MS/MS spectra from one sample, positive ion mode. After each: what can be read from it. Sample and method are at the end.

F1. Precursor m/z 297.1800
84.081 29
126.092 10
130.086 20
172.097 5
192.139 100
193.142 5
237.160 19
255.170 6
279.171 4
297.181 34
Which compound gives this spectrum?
Neutral losses: C2H4O2 to 237.160. Tentative formulas, best first: C15H25N2O4+ 0.85. The first would be C15H24N2O4 as [M+H]+. If C15H25N2O4+: fragments: 279.171 C15H23N2O3+, 255.170 C13H23N2O3+, 237.160 C13H21N2O2+, 192.139 C12H18NO+, 172.097 C8H14NO3+, 130.086 C6H12NO2+, 126.092 C7H12NO+, 84.081 C5H10N+. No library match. Eluted at 102 s.

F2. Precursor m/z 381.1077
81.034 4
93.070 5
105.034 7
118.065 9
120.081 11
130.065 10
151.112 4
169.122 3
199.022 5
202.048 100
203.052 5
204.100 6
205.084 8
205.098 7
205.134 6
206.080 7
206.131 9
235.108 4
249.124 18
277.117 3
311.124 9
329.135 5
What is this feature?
Tentative composition C18H18N2NaO6+. This scan alone may not settle the call. Eluted at 89 s.
Assigned peaks: 81.034 = C5H5O+; 93.070 = C7H9+; 105.034 = C7H5O+; 118.065 = C8H8N+; 120.081 = C8H10N+; 130.065 = C9H8N+; 199.022 = C6H8NaO6+; 202.048 = C9H9NNaO3+; 205.084 = C10H14NaO3+; 206.080 = C9H13NNaO3+

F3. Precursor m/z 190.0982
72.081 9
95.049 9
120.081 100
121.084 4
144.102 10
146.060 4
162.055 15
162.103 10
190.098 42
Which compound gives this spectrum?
Tentative composition C10H12N3O+. The call may need more than this one scan. Eluted at 98 s.
Assigned peaks: 95.049 = C6H7O+; 120.081 = C8H10N+; 146.060 = C9H8NO+; 162.103 = C9H12N3+; 190.098 = C10H12N3O+ precursor
Candidates for C10H11N3O [M+H]+, with the chance of each: 0.10 2-amino-4-benzyl-1,4-dihydroimidazol-5-one, NC1=NC(Cc2ccccc2)C(=O)N1; 0.90 other

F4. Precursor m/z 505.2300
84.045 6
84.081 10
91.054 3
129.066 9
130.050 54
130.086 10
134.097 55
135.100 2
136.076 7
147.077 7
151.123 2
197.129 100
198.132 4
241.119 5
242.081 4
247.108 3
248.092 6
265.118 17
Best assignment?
Tentative composition C24H33N4O8+. This scan alone may not settle the call. Eluted at 97 s.
Assigned peaks: 84.045 = C4H6NO+; 84.081 = C5H10N+; 129.066 = C5H9N2O2+; 130.050 = C5H8NO3+; 130.086 = C6H12NO2+; 134.097 = C9H12N+; 136.076 = C8H10NO+; 147.077 = C5H11N2O3+; 197.129 = C10H17N2O2+; 241.119 = C11H17N2O4+; 248.092 = C13H14NO4+; 265.118 = C13H17N2O4+

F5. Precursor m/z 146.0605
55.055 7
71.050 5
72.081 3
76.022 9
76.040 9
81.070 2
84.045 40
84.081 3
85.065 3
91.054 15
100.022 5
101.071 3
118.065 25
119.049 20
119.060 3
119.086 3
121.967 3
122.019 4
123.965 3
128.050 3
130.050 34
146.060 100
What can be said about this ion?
Composition C9H8NO+; not identified further. Eluted at 90 s.

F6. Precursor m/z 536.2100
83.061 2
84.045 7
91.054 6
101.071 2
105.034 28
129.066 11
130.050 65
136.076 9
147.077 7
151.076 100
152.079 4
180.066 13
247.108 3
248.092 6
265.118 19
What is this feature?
By mass alone: 147.077 C5H11N2O3+, 130.050 C5H8NO3+, 129.066 C5H9N2O2+, 91.054 C7H7+, 84.045 C4H6NO+. Tentative formulas, best first: C21H34N3O13+ 0.10. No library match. Eluted at 100 s.

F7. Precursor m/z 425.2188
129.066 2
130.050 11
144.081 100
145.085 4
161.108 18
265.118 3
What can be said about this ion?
Tentative formulas, best first: C23H29N4O4+ 0.59. The first would be C23H28N4O4 as [M+H]+. If C23H29N4O4+: main product ions: 161.108 C10H13N2+, 144.081 C10H10N+, 130.050 C5H8NO3+. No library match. Eluted at 95 s.

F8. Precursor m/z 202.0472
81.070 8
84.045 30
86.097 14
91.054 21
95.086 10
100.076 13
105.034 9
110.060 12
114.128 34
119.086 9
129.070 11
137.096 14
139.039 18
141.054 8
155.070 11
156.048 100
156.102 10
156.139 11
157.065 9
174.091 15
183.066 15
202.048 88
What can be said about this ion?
By mass alone: 91.054 C7H7+, 84.045 C4H6NO+. Often a marker: 91.054 (benzyl or tropylium), 84.045 (glutamate or glutamine fragment); isomers are possible. No confident formula. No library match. Eluted at 98 s.

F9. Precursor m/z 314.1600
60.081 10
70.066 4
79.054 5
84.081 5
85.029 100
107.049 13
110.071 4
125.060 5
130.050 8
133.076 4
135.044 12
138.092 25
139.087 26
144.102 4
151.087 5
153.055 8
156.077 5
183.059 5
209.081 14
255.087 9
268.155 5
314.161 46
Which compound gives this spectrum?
Ion C15H24NO6+, likely [M+H]+ of C15H23NO6; structure open. Eluted at 90 s.
Assigned peaks: 60.081 = C3H10N+; 79.054 = C6H7+; 84.081 = C5H10N+; 85.029 = C4H5O2+; 107.049 = C7H7O+; 125.060 = C7H9O2+; 130.050 = C5H8NO3+; 135.044 = C8H7O2+; 138.092 = C8H12NO+; 153.055 = C8H9O3+; 209.081 = C11H13O4+; 255.087 = C12H15O6+; 268.155 = C14H22NO4+; 314.161 = C15H24NO6+ precursor

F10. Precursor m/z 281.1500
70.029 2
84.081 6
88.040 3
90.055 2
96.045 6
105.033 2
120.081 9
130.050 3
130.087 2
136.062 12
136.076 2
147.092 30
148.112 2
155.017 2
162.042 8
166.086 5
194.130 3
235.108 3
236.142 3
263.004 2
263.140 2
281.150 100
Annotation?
Tentative composition C14H21N2O4+. This ion alone may not settle the call. Eluted at 93 s.
Assigned peaks: 70.029 = C3H4NO+; 84.081 = C5H10N+; 88.040 = C3H6NO2+; 90.055 = C3H8NO2+; 96.045 = C5H6NO+; 105.033 = C7H5O+; 120.081 = C8H10N+; 130.050 = C5H8NO3+; 130.087 = C6H12NO2+; 136.076 = C8H10NO+; 147.092 = C9H11N2+; 148.112 = C10H14N+; 166.086 = C9H12NO2+; 194.130 = C12H18O2+•; 235.108 = C12H15N2O3+; 263.140 = C14H19N2O3+; 281.150 = C14H21N2O4+ precursor

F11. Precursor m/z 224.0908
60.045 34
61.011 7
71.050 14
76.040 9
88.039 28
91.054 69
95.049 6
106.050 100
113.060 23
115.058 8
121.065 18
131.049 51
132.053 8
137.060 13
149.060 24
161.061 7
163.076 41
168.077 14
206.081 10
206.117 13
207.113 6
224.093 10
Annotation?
Tentative composition C11H14NO4+. This scan alone may not settle the call. Eluted at 99 s.
Assigned peaks: 60.045 = C2H6NO+; 71.050 = C4H7O+; 76.040 = C2H6NO2+; 88.039 = C3H6NO2+; 91.054 = C7H7+; 95.049 = C6H7O+; 106.050 = C3H8NO3+; 113.060 = C6H9O2+; 121.065 = C8H9O+; 131.049 = C9H7O+; 137.060 = C8H9O2+; 149.060 = C9H9O2+; 163.076 = C10H11O2+; 206.081 = C11H12NO3+; 224.093 = C11H14NO4+ precursor
Candidates for C11H13NO4 [M+H]+, with the chance of each: 0.24 Mephenoxalone, COc1ccccc1OCC1CNC(=O)O1; 0.04 Cytoxazone, COc1ccc(C2N=C(O)OC2CO)cc1; 0.04 5-(3,4-dimethoxyphenyl)-1,3-oxazolidin-2-one, COc1ccc(C2CNC(=O)O2)cc1OC; 0.68 other

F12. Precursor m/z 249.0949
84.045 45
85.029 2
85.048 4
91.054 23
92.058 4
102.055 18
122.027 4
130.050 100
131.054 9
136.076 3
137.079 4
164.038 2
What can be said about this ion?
Tentative composition C13H14NO4+. The selected precursor is its M+1 isotope peak. Eluted at 95 s.

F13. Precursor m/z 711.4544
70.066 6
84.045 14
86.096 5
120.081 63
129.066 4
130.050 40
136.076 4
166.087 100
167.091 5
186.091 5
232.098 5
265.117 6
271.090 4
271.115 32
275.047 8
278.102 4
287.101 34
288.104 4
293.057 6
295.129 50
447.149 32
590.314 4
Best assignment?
By mass alone: 130.050 C5H8NO3+, 120.081 C8H10N+, 84.045 C4H6NO+, 70.066 C4H8N+. Often a marker: 120.081 (phenylalanine immonium); isomers are possible. No confident formula. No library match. Eluted at 95 s.

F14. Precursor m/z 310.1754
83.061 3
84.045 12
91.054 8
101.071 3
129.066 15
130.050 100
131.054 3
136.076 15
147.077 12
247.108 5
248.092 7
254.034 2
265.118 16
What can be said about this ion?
Tentative composition C15H24N3O4+. Eluted at 90 s.
Assigned peaks: 84.045 = C4H6NO+; 91.054 = C7H7+; 129.066 = C5H9N2O2+; 130.050 = C5H8NO3+; 136.076 = C8H10NO+; 147.077 = C5H11N2O3+; 247.108 = C13H15N2O3+; 265.118 = C13H17N2O4+

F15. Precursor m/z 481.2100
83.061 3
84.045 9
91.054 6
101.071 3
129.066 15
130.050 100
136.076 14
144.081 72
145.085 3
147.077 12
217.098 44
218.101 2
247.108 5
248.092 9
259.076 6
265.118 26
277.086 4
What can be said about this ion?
By mass alone: 147.077 C5H11N2O3+, 144.081 C10H10N+, 130.050 C5H8NO3+, 129.066 C5H9N2O2+, 91.054 C7H7+, 84.045 C4H6NO+. No confident formula. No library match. Eluted at 98 s.

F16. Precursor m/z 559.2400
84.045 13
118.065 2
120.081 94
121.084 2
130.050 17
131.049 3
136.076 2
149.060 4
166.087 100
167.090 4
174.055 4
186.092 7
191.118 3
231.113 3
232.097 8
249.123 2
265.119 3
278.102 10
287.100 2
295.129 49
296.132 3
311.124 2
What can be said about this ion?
By mass alone: 130.050 C5H8NO3+, 120.081 C8H10N+, 84.045 C4H6NO+. Often a marker: 120.081 (phenylalanine immonium); isomers are possible. No confident formula. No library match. Eluted at 95 s.

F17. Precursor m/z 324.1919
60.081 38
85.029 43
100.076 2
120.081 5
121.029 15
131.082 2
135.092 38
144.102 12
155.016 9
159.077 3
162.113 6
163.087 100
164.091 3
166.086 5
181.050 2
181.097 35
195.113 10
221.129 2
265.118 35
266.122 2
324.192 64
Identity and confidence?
Tentative composition C16H26N3O4+. Eluted at 94 s.
Assigned peaks: 60.081 = C3H10N+; 85.029 = C4H5O2+; 120.081 = C8H10N+; 121.029 = C7H5O2+; 135.092 = C8H11N2+; 144.102 = C7H14NO2+; 162.113 = C7H16NO3+; 163.087 = C9H11N2O+; 166.086 = C9H12NO2+; 181.097 = C9H13N2O2+; 195.113 = C10H15N2O2+; 265.118 = C13H17N2O4+; 324.192 = C16H26N3O4+ precursor

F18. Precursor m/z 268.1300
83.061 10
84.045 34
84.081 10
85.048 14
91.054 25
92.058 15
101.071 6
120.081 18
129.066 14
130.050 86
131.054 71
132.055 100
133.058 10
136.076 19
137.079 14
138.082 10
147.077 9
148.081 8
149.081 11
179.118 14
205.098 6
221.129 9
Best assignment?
By mass alone: 147.077 C5H11N2O3+, 130.050 C5H8NO3+, 129.066 C5H9N2O2+, 120.081 C8H10N+, 101.071 C4H9N2O+, 91.054 C7H7+, 84.081 C5H10N+, 84.045 C4H6NO+, 83.061 C4H7N2+. Often a marker: 120.081 (phenylalanine immonium), 91.054 (benzyl or tropylium), 84.045 (glutamate or glutamine fragment); isomers are possible. No confident formula. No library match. Eluted at 92 s.

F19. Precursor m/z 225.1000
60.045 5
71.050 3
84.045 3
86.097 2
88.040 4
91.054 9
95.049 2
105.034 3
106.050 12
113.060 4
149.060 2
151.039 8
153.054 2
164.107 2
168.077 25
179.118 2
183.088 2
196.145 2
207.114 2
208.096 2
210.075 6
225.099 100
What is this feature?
Tentative composition C9H18KN2O2+. This ion alone may not settle the call. Eluted at 91 s.

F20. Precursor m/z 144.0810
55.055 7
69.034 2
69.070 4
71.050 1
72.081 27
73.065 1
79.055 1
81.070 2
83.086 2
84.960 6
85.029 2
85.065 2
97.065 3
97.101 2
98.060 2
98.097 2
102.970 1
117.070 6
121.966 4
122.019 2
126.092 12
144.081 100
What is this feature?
Tentative composition C10H10N+. Eluted at 90 s.

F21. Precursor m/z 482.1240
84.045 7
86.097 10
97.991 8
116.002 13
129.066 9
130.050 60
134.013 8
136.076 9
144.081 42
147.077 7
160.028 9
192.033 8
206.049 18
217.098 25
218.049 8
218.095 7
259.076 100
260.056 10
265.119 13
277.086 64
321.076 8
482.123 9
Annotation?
By mass alone: 147.077 C5H11N2O3+, 144.081 C10H10N+, 130.050 C5H8NO3+, 129.066 C5H9N2O2+, 86.097 C5H12N+, 84.045 C4H6NO+. No confident formula. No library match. Eluted at 96 s.

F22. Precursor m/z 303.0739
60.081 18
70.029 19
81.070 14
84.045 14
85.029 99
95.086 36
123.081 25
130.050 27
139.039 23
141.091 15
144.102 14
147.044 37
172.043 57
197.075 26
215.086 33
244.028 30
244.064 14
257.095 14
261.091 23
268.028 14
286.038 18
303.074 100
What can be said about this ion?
Likely Phenylacetylglutamine, NC(=O)CCC(NC(=O)Cc1ccccc1)C(=O)O (C13H16N2O4, [M+K]+). This ion alone may not settle the call. Eluted at 102 s.
Assigned peaks: 60.081 = C3H10N+; 70.029 = C3H4NO+; 81.070 = C6H9+; 84.045 = C4H6NO+; 85.029 = C4H5O2+; 95.086 = C7H11+; 123.081 = C8H11O+; 130.050 = C5H8NO3+ from *C(CCC(N)=O)C(=O)O; 139.039 = C7H7O3+; 141.091 = C8H13O2+; 144.102 = C7H14NO2+; 147.044 = C9H7O2+; 303.074 = C13H16KN2O4+ precursor

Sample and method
Species: Homo sapiens
Acquired on: Q Exactive
Preparation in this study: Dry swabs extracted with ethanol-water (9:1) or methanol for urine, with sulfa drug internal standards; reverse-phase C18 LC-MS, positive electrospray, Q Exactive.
Run details: material: urine; method: C18 positive ESI, Q Exactive; extract: methanol; clinical group: healthy
Dataset: Amerindians UrbanizationGradient
Keywords: feces, urine, skin, urban
